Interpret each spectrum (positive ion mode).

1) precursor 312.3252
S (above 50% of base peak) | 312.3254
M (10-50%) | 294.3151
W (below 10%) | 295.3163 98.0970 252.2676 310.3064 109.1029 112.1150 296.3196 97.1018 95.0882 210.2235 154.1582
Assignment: C20H42NO+; most likely C20H41NO as [M+H]+. No structure assigned. RT 538 s.

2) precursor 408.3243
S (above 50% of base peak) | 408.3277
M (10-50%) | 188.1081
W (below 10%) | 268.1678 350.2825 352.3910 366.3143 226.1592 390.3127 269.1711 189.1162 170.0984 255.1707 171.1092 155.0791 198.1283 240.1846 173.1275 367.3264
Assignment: Tentative formulas, best first: C21H47NO4P+ (55% of fragment height). Neutral losses: C2H2O to 366.3143. RT 533 s.

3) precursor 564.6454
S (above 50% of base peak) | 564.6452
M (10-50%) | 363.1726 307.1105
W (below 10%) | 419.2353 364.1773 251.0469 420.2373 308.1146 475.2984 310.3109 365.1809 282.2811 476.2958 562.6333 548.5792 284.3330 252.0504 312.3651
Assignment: Best ion formula, uncertain: C39H82N+. A better scan would help confirm this. RT 532 s.

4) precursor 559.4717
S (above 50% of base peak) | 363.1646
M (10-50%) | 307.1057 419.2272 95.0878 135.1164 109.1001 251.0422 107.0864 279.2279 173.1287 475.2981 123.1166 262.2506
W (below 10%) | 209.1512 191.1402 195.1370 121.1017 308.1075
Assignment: Best ion formula, uncertain: C36H63O4+. A better scan would help confirm this. Some main peaks are unassigned, so the spectrum may be mixed. RT 530 s.

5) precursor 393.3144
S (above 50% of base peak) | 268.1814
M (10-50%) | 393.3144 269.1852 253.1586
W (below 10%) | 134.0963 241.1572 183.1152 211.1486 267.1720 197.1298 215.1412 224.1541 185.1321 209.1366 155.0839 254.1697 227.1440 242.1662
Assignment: Best ion formula, uncertain: C28H41O+. A better scan would help confirm this. RT 539 s.
Candidates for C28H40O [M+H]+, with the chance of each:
  Ergosta-4,6,8(14),22-tetraen-3-one, CC(C)C(C)C=CC(C)C1CCC2=C3C=CC4=CC(=O)CCC4(C)C3CCC21C: 17%
  CC(C)C(C)C=CC(C)C1CCC2C3C=CC4=CC(=O)CCC4(C)C3=CCC12C: 9%
  24-methylenecholesta-4,6,8(14)-trien-3-one, C=C(CCC(C)C1CCC2=C3C=CC4=CC(=O)CCC4(C)C3CCC21C)C(C)C: 4%
  not listed: 70%

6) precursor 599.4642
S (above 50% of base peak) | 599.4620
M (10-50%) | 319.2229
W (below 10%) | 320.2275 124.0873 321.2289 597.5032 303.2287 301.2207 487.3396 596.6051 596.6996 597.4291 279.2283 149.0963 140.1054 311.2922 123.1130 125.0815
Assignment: Best ion formula, uncertain: C36H64NaO5+. This ion alone may not settle the call. RT 530 s.

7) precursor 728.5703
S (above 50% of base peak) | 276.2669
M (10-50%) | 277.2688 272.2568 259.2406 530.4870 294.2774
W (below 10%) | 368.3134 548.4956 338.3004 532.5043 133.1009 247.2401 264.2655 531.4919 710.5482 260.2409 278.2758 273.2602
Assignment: Ion formula C41H78NO9+; adduct and structure open. This ion alone may not settle the call. RT 529 s.

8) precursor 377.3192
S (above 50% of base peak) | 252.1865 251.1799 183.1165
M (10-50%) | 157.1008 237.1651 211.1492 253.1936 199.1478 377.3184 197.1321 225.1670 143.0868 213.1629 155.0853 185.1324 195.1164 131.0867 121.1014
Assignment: Peaks explained: 251.1799 C19H23+, 237.1651 C18H21+, 183.1165 C14H15+, 157.1008 C12H13+. Best ion formula, uncertain: C28H41+. RT 537 s.
Candidates, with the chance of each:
  CC(C)C(C)C=CC(C)C1CC=C2C3=C(CCC21C)C1(C)CCC(O)CC1=CC3 as [M+H-H2O]+: 8%
  CC(C)C(C)C=CC(C)C1CCC2C3=CC=C4C=CCCC4(C)C3=CCC21C as [M+H]+: 7%
  not listed: 85%

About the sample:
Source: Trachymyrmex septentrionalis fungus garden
Mass spectrometer: maXis
Study design: Fungus garden of the leafcutter-like ant Trachymyrmex septentrionalis was deconstructed into fungus garden samples, corn flour substrate, ant trash and ants. Extracts were profiled by LC-MS/MS to map the chemistry of each component.
Method: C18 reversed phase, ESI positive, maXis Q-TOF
Material: fungus garden
Extract: dichloromethane:methanol 2:1
Title: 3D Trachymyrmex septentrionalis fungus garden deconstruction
